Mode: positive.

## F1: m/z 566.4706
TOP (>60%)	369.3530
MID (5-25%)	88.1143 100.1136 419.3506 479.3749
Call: Formula candidates: C36H60N3O2+ (60% of fragment height). Retention time: 249 s.

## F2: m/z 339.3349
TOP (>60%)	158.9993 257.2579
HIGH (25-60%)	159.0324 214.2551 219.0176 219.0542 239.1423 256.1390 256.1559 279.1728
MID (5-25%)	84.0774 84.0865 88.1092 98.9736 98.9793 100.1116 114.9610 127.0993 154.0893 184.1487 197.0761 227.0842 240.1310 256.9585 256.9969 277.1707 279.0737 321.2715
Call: Small ions: 100.1116 C6H14N+. Retention time: 211 s.

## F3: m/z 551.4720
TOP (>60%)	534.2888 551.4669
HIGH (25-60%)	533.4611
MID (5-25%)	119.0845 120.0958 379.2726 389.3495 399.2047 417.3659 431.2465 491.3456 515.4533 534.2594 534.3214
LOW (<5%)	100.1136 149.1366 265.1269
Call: Neutral losses: H2O to 533.4611, 2 H2O to 515.4533. Retention time: 178 s.

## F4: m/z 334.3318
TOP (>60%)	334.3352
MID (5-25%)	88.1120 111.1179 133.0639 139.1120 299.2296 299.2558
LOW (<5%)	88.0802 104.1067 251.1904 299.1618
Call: Small ions: 111.1179 C8H15+, 104.1067 C5H14NO+, 88.1120 C5H14N+. Retention time: 138 s.

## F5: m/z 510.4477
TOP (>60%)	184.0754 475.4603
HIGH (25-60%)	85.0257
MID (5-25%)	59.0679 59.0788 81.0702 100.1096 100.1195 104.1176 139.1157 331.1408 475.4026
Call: Small ions: 104.1176 C4H14N3+, 81.0702 C6H9+. Retention time: 259 s.

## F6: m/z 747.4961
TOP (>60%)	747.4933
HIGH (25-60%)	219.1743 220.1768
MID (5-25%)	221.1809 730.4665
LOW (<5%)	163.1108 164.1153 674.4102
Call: Ion formula probably C44H65N4O6+. What was isolated is the M+2 isotope of that ion. Confidence 0.66. Retention time: 251 s.

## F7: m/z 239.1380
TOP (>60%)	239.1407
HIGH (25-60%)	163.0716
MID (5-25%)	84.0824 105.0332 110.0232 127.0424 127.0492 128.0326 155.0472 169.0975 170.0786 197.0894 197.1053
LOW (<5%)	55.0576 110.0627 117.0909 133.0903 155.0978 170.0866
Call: Ion formula probably C12H19N2O3+. The call may need more than this one scan. Retention time: 238 s.

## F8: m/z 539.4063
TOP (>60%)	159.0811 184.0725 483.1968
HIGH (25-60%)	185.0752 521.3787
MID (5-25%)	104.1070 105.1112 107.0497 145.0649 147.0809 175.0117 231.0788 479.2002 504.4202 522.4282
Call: Small ions: 107.0497 C7H7O+, 104.1070 C5H14NO+. Retention time: 167 s.

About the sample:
Run details: run type: pooled QC; method: reversed-phase LC-MS, positive mode, QTOF
Study: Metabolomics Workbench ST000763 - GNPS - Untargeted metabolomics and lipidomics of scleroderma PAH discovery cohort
